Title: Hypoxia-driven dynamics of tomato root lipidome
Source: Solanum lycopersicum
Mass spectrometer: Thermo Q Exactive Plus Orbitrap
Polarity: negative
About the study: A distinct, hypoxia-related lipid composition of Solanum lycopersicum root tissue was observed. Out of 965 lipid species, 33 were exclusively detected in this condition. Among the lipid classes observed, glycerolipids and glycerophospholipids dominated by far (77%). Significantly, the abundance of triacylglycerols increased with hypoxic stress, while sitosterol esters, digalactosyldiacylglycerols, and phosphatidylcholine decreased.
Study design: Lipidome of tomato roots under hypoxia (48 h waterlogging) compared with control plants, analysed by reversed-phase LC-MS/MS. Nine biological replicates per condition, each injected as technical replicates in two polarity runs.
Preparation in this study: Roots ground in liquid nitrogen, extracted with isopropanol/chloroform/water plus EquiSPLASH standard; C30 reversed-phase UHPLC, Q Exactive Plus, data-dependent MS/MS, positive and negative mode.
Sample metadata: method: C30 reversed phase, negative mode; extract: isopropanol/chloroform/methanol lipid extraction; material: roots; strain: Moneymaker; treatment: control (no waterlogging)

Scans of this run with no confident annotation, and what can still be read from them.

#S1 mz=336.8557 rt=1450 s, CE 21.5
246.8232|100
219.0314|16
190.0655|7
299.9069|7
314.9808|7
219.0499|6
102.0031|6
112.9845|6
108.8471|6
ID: Reads as inorganic or metal-containing ion. Confidence 0.80.

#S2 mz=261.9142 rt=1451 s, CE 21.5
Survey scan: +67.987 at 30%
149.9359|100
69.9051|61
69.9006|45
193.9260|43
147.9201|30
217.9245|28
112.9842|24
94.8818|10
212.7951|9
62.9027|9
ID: Reads as inorganic or metal-containing ion. Confidence 0.80.

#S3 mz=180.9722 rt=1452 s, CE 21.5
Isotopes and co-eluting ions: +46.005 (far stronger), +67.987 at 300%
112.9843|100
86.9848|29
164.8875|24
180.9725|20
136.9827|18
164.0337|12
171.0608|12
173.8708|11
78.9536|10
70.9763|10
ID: Reads as inorganic or metal-containing ion. Confidence 0.80.

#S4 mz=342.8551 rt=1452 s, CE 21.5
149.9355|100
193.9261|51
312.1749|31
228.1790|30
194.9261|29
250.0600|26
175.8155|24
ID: Reads as inorganic or metal-containing ion. Confidence 0.80.

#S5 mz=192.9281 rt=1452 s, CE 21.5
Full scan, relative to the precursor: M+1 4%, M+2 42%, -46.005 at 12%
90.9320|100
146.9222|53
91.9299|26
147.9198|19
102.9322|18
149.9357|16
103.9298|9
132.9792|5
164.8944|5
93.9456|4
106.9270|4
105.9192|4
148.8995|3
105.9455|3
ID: Reads as inorganic or metal-containing ion. Confidence 0.80.

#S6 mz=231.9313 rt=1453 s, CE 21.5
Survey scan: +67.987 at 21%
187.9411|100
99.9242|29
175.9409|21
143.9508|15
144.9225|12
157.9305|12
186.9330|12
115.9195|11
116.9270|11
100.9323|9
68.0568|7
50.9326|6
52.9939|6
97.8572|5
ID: Reads as inorganic or metal-containing ion. Confidence 0.80.

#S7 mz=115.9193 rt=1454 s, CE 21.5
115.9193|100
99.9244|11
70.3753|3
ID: Reads as inorganic or metal-containing ion. A better scan would help confirm this. Confidence 0.78.

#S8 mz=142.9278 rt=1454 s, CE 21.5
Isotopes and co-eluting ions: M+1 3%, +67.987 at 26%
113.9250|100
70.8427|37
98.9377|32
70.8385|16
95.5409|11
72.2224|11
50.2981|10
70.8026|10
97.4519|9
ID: Reads as inorganic or metal-containing ion. A better scan would help confirm this. Confidence 0.78.
